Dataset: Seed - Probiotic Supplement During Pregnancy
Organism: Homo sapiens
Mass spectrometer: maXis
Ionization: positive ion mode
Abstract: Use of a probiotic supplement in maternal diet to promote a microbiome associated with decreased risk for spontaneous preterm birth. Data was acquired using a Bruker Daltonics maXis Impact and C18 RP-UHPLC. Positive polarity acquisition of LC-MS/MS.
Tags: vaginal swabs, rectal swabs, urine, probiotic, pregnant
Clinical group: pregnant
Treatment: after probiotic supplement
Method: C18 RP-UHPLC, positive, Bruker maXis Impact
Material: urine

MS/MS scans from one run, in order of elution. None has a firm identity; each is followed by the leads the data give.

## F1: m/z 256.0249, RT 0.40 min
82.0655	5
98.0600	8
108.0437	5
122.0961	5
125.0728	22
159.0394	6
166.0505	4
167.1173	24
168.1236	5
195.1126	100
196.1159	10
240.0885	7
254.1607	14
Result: No formula scored well. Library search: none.

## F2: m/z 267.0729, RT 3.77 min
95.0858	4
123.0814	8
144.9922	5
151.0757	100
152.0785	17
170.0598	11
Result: Tentative composition C13H12N2NaO3+. Another ion of the same compound would help confirm this. Estimated probability 0.65.
Annotated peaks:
- 151.0757: C9H11O2+
- 170.0598: C11H8NO+

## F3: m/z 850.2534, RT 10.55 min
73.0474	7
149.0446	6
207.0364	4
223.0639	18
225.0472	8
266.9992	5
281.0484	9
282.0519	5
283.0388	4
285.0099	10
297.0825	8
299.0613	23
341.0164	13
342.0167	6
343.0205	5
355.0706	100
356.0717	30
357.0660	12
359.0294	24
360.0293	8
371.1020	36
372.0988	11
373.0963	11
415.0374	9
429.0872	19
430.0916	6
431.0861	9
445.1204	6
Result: Likely siloxane background ion. Estimated probability 0.95.

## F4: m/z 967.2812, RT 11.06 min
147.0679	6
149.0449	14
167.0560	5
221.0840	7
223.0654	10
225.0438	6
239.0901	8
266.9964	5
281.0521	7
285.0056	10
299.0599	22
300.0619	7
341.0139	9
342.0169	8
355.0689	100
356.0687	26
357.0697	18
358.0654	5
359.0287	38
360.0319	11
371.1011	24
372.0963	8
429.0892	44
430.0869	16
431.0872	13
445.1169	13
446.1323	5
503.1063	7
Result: Likely siloxane background ion. Estimated probability 0.95.
